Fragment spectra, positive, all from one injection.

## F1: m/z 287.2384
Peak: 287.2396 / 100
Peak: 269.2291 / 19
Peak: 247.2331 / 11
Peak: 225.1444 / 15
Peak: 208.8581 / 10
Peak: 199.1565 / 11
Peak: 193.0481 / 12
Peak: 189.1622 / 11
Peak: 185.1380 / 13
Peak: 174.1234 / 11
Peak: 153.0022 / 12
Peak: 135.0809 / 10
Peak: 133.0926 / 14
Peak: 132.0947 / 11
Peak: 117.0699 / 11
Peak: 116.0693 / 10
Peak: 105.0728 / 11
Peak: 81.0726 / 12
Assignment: The ion is C20H31O+. This scan alone may not settle the call. RT = 573 s

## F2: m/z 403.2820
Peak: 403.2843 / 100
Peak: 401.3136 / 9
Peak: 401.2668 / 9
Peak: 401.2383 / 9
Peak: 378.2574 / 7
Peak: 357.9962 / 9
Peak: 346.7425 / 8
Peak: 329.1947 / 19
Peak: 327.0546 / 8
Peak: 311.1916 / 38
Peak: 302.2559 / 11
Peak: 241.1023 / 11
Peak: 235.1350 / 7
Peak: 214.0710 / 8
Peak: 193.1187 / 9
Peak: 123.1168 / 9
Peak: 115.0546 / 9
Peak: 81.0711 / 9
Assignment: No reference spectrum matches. Formula: undetermined. Small ions: 123.1168 C9H15+, 115.0546 C9H7+. RT = 560 s

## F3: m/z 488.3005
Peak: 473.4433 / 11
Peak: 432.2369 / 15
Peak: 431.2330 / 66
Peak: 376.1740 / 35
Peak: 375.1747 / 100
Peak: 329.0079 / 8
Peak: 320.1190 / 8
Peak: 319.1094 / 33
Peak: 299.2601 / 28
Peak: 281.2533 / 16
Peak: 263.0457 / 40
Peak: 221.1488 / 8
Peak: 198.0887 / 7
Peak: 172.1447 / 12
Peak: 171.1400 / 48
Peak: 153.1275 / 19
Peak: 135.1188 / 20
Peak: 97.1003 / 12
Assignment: Ion formula probably C29H44O4P+. What was isolated is the M+1 isotope of that ion. RT = 558 s

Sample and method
Species: Homo sapiens
Mass spectrometer: maXis 4G
Preparation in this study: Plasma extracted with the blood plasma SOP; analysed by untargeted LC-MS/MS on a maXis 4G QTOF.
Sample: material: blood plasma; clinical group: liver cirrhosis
Dataset: Nobel twin study blood plasma
Accession: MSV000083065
